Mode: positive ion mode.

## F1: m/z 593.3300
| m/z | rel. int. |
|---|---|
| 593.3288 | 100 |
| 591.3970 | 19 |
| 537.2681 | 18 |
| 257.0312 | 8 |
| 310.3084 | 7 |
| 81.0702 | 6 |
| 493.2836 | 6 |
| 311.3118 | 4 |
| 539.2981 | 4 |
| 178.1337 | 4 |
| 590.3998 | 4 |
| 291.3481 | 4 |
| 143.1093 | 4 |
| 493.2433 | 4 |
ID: Losses from the precursor: 3 H2O to 539.2981, C4H8 to 537.2681. By mass alone: 81.0702 C6H9+. No formula scored well. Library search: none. Retention time: 474 s.

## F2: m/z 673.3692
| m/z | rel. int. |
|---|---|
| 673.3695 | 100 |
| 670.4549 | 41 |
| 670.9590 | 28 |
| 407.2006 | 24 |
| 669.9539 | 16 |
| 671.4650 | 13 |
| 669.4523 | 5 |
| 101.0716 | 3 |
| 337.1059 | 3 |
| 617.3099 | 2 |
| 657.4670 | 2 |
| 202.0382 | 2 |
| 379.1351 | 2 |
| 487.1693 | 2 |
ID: Ion formula probably C39H54NaO8+. Another ion of the same compound would help confirm this. Retention time: 474 s.

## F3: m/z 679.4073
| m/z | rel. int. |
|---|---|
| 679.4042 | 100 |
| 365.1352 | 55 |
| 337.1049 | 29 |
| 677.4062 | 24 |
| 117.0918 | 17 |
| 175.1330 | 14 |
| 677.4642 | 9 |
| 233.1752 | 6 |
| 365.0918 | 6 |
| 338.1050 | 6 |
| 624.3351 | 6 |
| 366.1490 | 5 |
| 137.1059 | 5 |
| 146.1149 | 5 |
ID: Ion formula probably C37H59O11+. This scan alone may not settle the call. Retention time: 477 s.

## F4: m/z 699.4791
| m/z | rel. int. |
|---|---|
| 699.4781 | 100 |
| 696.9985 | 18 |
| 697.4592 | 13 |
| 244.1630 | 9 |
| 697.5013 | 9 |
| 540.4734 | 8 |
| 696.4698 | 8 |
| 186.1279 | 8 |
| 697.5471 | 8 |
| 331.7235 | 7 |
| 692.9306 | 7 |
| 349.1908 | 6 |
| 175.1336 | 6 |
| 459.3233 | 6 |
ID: Ion formula probably C40H68NaO8+. Another ion of the same compound would help confirm this. Retention time: 477 s.

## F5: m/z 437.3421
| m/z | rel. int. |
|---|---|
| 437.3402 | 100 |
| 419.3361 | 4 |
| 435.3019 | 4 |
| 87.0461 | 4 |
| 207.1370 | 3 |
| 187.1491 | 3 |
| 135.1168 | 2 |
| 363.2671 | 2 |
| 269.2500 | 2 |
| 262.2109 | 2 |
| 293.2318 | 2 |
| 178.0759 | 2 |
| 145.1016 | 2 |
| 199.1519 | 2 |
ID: Ion formula probably C30H45O2+. This scan alone may not settle the call. Retention time: 478 s.

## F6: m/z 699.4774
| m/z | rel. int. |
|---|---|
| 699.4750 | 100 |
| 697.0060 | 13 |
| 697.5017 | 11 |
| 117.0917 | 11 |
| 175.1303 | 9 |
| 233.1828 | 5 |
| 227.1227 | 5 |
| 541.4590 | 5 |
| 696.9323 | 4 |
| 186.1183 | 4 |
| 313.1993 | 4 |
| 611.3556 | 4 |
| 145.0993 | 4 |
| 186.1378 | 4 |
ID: Ion formula probably C40H68NaO8+. Another ion of the same compound would help confirm this. Retention time: 478 s.

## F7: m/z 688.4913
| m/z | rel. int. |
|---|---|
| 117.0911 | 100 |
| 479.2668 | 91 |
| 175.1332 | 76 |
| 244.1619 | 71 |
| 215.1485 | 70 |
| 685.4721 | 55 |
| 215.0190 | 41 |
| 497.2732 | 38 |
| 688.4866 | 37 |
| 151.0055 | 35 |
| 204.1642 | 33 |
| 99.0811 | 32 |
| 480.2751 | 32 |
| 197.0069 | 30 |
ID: By mass alone: 117.0911 C6H13O2+, 99.0811 C6H11O+. No formula scored well. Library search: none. Retention time: 478 s.

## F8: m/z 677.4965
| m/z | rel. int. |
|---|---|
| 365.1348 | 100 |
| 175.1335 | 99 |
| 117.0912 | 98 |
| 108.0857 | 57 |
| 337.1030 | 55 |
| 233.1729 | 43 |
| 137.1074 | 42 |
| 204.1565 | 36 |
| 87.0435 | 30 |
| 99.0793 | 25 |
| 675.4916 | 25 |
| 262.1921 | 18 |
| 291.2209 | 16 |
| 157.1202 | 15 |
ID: Ion formula probably C40H69O8+. This scan alone may not settle the call. Retention time: 481 s.

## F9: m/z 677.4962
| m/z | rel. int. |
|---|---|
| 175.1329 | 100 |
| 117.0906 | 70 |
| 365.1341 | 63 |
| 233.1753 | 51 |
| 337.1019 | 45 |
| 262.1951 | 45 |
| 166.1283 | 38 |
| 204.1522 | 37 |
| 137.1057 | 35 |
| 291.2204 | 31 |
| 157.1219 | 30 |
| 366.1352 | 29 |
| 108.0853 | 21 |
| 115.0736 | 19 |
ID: Ion formula probably C40H69O8+. This scan alone may not settle the call. Retention time: 483 s.

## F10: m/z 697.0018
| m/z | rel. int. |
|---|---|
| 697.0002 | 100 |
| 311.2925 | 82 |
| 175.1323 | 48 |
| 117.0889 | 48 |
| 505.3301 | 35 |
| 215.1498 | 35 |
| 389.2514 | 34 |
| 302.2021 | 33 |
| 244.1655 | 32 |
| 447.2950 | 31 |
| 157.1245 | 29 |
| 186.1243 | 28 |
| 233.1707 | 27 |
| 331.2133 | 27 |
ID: No formula scored well. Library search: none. Retention time: 483 s.

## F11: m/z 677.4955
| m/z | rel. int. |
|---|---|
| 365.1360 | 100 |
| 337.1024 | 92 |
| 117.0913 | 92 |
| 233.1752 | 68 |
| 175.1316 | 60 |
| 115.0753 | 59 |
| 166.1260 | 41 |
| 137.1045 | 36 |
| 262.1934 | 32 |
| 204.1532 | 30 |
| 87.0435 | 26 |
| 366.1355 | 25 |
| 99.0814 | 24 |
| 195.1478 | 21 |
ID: Ion formula probably C40H69O8+. This scan alone may not settle the call. Retention time: 484 s.

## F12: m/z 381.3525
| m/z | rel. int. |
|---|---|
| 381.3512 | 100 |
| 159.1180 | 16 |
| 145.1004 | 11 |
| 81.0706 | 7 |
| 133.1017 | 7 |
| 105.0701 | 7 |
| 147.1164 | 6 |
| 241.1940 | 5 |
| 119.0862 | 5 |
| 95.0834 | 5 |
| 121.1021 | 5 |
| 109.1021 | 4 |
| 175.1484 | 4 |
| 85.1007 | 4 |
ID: Ion formula C28H45+; adduct and structure open. Confidence 0.97. Retention time: 484 s.
Assigned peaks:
- 381.3512: C28H45+ (precursor)
- 241.1940: C18H25+
- 175.1484: C13H19+
- 147.1164: C11H15+
- 145.1004: C11H13+
- 133.1017: C10H13+
- 119.0862: C9H11+
- 105.0701: C8H9+
- 85.1007: C6H13+
- 81.0706: C6H9+

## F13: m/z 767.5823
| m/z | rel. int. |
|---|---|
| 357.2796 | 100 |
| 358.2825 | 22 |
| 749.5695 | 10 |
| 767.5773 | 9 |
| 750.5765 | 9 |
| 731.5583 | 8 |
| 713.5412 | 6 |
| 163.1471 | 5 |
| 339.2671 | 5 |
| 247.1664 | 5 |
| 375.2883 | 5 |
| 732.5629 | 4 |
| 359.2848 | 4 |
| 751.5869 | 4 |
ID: [M+H]+ of C48H78O7; a weak lead is CC(CCC(=O)OC1CCC2(C)C(CCC3C2CC(O)C2(C)C(C(C)CCC(=O)O)CCC32)C1)C1CCC2C3CCC4CC(O)CCC4(C)C3CC(O)C12C or something close to it. Confidence 0.52. Retention time: 485 s.
Assigned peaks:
- 767.5773: C48H79O7+ (precursor)
- 749.5695: C48H77O6+ (loss of H2O)
- 731.5583: C48H75O5+ (loss of 2 H2O)
- 375.2883: C24H39O3+
- 357.2796: C24H37O2+
- 339.2671: C24H35O+
- 163.1471: C12H19+
Chance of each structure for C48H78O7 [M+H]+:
- CC(CCC(=O)OC1CCC2(C)C(C1)CC(O)C1C2CCC2(C)C(C(C)CCC(=O)O)CCC12)C1CCC2C3C(O)CC4CC(O)CCC4(C)C3CCC12C 12%
- CC(CCC(=O)OC1CCC2(C)C(CCC3C2CC(O)C2(C)C(C(C)CCC(=O)O)CCC32)C1)C1CCC2C3CCC4CC(O)CCC4(C)C3CC(O)C12C 8%
- CC(CCC(=O)O)C1CCC2C3C(O)CC4CC(OC(=O)CCC(C)C5CCC6C7CCC8CC(O)CCC8(C)C7CC(O)C56C)CCC4(C)C3CCC12C 3%
- CC(CCC(=O)OC1CCC2(C)C(C1)CC(O)C1C2CCC2(C)C(C(C)CCC(=O)O)CCC12)C1CCC2C3CC(O)C4CC(O)CCC4(C)C3CCC12C 3%
- CC(CCC(=O)OC1CC2CC(O)CCC2(C)C2CCC3(C)C(C(C)CCC(=O)O)CCC3C12)C1CCC2C3C(O)CC4CC(O)CCC4(C)C3CCC12C 3%
- none of these 71%

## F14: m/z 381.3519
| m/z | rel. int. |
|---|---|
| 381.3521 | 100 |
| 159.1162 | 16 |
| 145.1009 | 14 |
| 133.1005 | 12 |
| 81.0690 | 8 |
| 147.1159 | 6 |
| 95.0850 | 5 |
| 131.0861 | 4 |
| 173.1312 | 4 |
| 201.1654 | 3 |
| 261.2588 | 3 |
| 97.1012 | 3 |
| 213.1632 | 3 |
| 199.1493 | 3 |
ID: C28H45+; most likely C28H48O2 as [M+H-2H2O]+. No structure assigned. Confidence 0.80. Retention time: 485 s.
Assigned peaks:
- 381.3521: C28H45+ (precursor)
- 213.1632: C16H21+
- 173.1312: C13H17+
- 159.1162: C12H15+
- 147.1159: C11H15+
- 145.1009: C11H13+
- 133.1005: C10H13+
- 131.0861: C10H11+
- 97.1012: C7H13+
- 95.0850: C7H11+
- 81.0690: C6H9+
Chance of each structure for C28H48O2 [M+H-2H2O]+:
- CC(C)C(C)CCC(C)C1CCC2C3C(O)C=C4CC(O)CCC4(C)C3CCC12C 10%
- none of these 90%

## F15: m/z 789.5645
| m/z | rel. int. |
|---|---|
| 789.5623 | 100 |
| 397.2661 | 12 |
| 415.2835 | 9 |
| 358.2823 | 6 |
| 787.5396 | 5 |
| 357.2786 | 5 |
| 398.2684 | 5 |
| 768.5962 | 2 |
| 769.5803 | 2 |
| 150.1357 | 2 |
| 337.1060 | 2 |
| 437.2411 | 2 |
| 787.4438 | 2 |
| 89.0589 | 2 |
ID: Ion formula probably C48H78NaO7+. Retention time: 485 s.

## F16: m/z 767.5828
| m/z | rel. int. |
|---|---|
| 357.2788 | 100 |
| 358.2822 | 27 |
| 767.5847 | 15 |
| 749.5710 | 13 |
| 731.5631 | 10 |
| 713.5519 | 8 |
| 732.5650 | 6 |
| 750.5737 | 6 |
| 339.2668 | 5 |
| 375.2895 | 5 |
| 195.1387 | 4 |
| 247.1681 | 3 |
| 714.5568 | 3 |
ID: [M+H]+ of C48H78O7; a weak lead is CC(CCC(=O)OC1CCC2(C)C(CCC3C2CC(O)C2(C)C(C(C)CCC(=O)O)CCC32)C1)C1CCC2C3CCC4CC(O)CCC4(C)C3CC(O)C12C or something close to it. Likely class: Steroids and steroid derivatives. Confidence 0.52. Retention time: 486 s.
Assigned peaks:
- 767.5847: C48H79O7+ (precursor)
- 749.5710: C48H77O6+ (loss of H2O)
- 731.5631: C48H75O5+ (loss of 2 H2O)
- 713.5519: C48H73O4+ (loss of 3 H2O)
- 375.2895: C24H39O3+
- 357.2788: C24H37O2+
- 339.2668: C24H35O+
Chance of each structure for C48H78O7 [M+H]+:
- CC(CCC(=O)OC1CCC2(C)C(C1)CC(O)C1C2CCC2(C)C(C(C)CCC(=O)O)CCC12)C1CCC2C3C(O)CC4CC(O)CCC4(C)C3CCC12C 12%
- CC(CCC(=O)OC1CCC2(C)C(CCC3C2CC(O)C2(C)C(C(C)CCC(=O)O)CCC32)C1)C1CCC2C3CCC4CC(O)CCC4(C)C3CC(O)C12C 8%
- CC(CCC(=O)O)C1CCC2C3C(O)CC4CC(OC(=O)CCC(C)C5CCC6C7CCC8CC(O)CCC8(C)C7CC(O)C56C)CCC4(C)C3CCC12C 3%
- CC(CCC(=O)OC1CCC2(C)C(C1)CC(O)C1C2CCC2(C)C(C(C)CCC(=O)O)CCC12)C1CCC2C3CC(O)C4CC(O)CCC4(C)C3CCC12C 3%
- CC(CCC(=O)OC1CC2CC(O)CCC2(C)C2CCC3(C)C(C(C)CCC(=O)O)CCC3C12)C1CCC2C3C(O)CC4CC(O)CCC4(C)C3CCC12C 3%
- none of these 71%

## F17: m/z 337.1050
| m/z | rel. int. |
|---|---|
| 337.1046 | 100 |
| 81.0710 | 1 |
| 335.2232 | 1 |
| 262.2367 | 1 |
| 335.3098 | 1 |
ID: Ion formula probably C18H18NaO5+. This scan alone may not settle the call. Retention time: 487 s.

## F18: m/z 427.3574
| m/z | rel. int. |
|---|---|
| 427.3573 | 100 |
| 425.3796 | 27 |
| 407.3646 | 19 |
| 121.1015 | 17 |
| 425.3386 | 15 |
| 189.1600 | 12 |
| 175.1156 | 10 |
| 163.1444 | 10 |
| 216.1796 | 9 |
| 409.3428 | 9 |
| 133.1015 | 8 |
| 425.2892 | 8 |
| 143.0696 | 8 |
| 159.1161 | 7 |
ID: Ion formula probably C29H47O2+. Retention time: 488 s.

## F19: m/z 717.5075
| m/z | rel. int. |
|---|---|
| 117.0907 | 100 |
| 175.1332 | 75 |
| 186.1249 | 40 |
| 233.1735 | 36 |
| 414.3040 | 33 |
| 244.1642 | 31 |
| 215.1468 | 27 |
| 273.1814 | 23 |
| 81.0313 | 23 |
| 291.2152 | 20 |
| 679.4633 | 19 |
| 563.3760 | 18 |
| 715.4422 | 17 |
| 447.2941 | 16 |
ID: No formula scored well. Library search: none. Retention time: 490 s.

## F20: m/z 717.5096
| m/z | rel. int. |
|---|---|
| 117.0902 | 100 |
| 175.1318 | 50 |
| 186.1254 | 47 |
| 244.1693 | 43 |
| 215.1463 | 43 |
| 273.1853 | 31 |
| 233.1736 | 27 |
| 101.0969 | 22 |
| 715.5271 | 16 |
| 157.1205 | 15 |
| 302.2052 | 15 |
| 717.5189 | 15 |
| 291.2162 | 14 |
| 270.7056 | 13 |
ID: No formula scored well. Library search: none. Retention time: 491 s.

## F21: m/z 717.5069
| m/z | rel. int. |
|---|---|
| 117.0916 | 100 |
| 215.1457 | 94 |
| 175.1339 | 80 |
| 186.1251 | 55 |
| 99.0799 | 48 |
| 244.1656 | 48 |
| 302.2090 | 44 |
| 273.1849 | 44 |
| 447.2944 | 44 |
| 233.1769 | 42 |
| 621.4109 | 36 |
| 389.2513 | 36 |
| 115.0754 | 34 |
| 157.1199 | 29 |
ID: By mass alone: 117.0916 C6H13O2+, 115.0754 C6H11O2+. No formula scored well. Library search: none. Retention time: 493 s.

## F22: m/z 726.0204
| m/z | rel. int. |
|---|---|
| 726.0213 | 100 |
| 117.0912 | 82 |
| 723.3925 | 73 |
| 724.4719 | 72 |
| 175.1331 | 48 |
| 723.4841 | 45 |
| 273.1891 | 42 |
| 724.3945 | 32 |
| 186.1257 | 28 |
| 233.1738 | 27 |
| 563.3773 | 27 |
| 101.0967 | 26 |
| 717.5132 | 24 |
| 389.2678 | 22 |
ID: By mass alone: 117.0912 C6H13O2+, 101.0967 C6H13O+. No formula scored well. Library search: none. Retention time: 493 s.

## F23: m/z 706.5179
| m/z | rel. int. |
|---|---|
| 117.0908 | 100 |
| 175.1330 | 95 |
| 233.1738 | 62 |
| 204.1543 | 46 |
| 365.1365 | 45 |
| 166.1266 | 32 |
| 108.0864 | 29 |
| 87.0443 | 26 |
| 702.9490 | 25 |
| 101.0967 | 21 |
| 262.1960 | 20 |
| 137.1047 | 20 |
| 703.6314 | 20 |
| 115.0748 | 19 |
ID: By mass alone: 101.0967 C6H13O+, 87.0443 C4H7O2+. No formula scored well. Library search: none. Retention time: 493 s.

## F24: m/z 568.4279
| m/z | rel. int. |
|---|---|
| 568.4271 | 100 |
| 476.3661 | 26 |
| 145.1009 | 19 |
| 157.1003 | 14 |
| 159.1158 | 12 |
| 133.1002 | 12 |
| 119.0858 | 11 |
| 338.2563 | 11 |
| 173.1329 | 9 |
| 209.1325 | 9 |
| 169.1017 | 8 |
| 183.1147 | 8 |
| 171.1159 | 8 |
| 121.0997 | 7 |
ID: By mass alone: 173.1329 C13H17+, 171.1159 C13H15+, 169.1017 C13H13+, 159.1158 C12H15+, 157.1003 C12H13+, 145.1009 C11H13+, 133.1002 C10H13+, 119.0858 C9H11+. No formula scored well. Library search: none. Retention time: 493 s.

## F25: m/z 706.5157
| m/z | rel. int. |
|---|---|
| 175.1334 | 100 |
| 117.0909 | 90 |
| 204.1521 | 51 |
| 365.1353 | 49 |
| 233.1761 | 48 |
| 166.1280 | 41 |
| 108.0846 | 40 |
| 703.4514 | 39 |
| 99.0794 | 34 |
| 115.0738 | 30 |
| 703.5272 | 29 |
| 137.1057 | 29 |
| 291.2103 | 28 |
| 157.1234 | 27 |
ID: By mass alone: 117.0909 C6H13O2+. No formula scored well. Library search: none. Retention time: 495 s.

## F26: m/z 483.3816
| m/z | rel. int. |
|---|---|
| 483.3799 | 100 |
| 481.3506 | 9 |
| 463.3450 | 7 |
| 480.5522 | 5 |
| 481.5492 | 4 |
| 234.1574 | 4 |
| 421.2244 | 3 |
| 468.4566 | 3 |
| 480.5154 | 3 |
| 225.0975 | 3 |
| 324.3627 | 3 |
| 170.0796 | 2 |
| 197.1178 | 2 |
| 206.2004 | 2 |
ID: Ion formula probably C32H51O3+. This scan alone may not settle the call. Retention time: 495 s.

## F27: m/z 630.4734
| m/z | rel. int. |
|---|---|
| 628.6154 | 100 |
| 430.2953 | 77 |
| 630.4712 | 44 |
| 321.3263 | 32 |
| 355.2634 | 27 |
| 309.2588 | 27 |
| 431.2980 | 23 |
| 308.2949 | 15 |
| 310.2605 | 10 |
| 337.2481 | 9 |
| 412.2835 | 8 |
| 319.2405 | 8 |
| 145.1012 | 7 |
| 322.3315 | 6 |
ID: By mass alone: 145.1012 C11H13+. No formula scored well. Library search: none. Retention time: 495 s.

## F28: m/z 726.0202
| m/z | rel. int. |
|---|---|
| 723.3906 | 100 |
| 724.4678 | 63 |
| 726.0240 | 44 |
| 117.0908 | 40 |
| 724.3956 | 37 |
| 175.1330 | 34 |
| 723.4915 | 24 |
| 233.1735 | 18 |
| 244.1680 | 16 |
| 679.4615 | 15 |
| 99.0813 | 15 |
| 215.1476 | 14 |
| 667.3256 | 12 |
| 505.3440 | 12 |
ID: No formula scored well. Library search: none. Retention time: 496 s.

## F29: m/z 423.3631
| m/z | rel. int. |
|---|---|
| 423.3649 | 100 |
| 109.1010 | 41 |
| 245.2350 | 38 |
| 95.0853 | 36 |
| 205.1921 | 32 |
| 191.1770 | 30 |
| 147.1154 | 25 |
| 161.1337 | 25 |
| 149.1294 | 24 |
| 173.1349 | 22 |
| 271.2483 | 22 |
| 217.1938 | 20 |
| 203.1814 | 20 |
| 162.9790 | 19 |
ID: By mass alone: 109.1010 C8H13+, 95.0853 C7H11+. No formula scored well. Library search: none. Retention time: 496 s.

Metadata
Source: Homo sapiens
Mass spectrometer: maXis
This injection: material: feces
Data set: Danone fermentation study
Tags: fecal, fermentation, fermented foods
